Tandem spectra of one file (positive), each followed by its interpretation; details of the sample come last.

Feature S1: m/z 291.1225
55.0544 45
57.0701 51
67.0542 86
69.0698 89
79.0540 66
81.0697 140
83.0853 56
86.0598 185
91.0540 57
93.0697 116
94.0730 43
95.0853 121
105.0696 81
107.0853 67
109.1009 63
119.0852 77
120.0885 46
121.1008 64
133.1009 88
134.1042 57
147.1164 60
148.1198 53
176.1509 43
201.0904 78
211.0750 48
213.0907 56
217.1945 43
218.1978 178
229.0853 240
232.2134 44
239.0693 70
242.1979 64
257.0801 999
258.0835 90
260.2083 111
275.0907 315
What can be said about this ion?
Tentative composition C16H19O5+. tR 6.1 min.
Peak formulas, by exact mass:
55.0544 C4H7+
57.0701 C4H9+
67.0542 C5H7+
69.0698 C5H9+
79.0540 C6H7+
81.0697 C6H9+
83.0853 C6H11+
91.0540 C7H7+
93.0697 C7H9+
95.0853 C7H11+
105.0696 C8H9+
107.0853 C8H11+
109.1009 C8H13+
119.0852 C9H11+
121.1008 C9H13+
133.1009 C10H13+
147.1164 C11H15+
201.0904 C13H13O2+ loss of C3H6O3
211.0750 C14H11O2+ loss of C2H8O3
213.0907 C14H13O2+ loss of C2H6O3
229.0853 C14H13O3+ loss of C2H6O2
239.0693 C15H11O3+ loss of CH8O2
257.0801 C15H13O4+ loss of CH6O
275.0907 C15H15O5+ loss of CH4

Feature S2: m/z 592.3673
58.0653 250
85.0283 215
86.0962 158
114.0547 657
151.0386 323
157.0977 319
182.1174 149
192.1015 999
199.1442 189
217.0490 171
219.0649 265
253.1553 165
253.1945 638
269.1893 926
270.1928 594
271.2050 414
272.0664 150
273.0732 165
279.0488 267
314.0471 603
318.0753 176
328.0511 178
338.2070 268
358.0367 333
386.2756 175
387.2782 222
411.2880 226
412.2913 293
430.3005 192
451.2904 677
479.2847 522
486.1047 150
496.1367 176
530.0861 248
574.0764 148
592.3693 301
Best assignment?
Likely Destruxin A4, C=CCC1OC(=O)CCNC(=O)C(C)N(C)C(=O)C(C(C)CC)N(C)C(=O)C(C(C)CC)NC(=O)C2CCCN2C1=O or a close isomer (C30H49N5O7, [M+H]+). Class: Peptidomimetics. tR 5.3 min.
Peak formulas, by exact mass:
58.0653 C3H8N+
85.0283 C4H5O2+
86.0962 C5H12N+
114.0547 C5H8NO2+
151.0386 C8H7O3+
157.0977 C7H13N2O2+
182.1174 C10H16NO2+
192.1015 C11H14NO2+
199.1442 C10H19N2O2+
217.0490 C12H9O4+
219.0649 C12H11O4+
253.1945 C19H25+
269.1893 C19H25O+
271.2050 C19H27O+
272.0664 C13H10N3O4+
273.0732 C13H11N3O4+•
279.0488 C13H11O7+
318.0753 C19H12NO4+
338.2070 C17H28N3O4+
386.2756 C18H36N5O4+
387.2782 C27H35N2+
411.2880 C27H39O3+
412.2913 C20H38N5O4+
430.3005 C20H40N5O5+
451.2904 C23H39N4O5+
479.2847 C24H39N4O6+
592.3693 precursor

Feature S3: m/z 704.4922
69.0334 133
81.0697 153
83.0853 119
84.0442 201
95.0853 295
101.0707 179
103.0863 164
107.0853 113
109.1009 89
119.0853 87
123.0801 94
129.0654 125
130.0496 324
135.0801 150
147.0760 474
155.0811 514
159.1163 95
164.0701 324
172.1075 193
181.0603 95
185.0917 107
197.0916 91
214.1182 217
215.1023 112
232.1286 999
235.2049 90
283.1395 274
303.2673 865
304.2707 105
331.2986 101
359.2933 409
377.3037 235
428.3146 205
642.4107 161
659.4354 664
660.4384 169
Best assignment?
Ion formula C37H70NO11+; adduct and structure open. Another ion of the same compound would help confirm this. tR 7.1 min.
Peak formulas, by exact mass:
69.0334 C4H5O+
81.0697 C6H9+
83.0853 C6H11+
84.0442 C4H6NO+
95.0853 C7H11+
107.0853 C8H11+
109.1009 C8H13+
119.0853 C9H11+
123.0801 C8H11O+
130.0496 C5H8NO3+
135.0801 C9H11O+
159.1163 C12H15+
164.0701 C9H10NO2+
235.2049 C16H27O+
303.2673 C21H35O+
331.2986 C23H39O+
359.2933 C24H39O2+
377.3037 C24H41O3+
659.4354 C35H63O11+ loss of C2H7N

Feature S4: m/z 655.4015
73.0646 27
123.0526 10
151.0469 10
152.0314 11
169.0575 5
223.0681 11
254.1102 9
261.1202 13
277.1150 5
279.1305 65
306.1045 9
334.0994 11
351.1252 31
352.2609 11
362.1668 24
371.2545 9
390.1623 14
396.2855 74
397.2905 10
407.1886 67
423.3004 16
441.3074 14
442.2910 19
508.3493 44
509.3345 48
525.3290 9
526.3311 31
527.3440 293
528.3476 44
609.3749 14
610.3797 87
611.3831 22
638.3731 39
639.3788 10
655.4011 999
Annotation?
C34H56N4NaO7+; most likely C34H56N4O7 as [M+Na]+. No structure assigned. Another ion of the same compound would help confirm this. tR 6.5 min.
Peak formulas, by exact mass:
73.0646 C4H9O+
261.1202 C12H18N2NaO3+
279.1305 C12H20N2NaO4+
351.1252 C24H17NO2+•
362.1668 C16H25N3NaO5+
390.1623 C17H25N3NaO6+
407.1886 C17H28N4NaO6+
423.3004 C27H39N2O2+
508.3493 C29H47N3NaO3+
610.3797 C33H53N3NaO6+ loss of CH3NO
655.4011 precursor

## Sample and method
Source: Alternaria
Mass spectrometer: Q Exactive
Sample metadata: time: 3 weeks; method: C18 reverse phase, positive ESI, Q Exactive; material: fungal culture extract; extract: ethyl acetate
Dataset: Chemical and Genetic Fungal Diversity
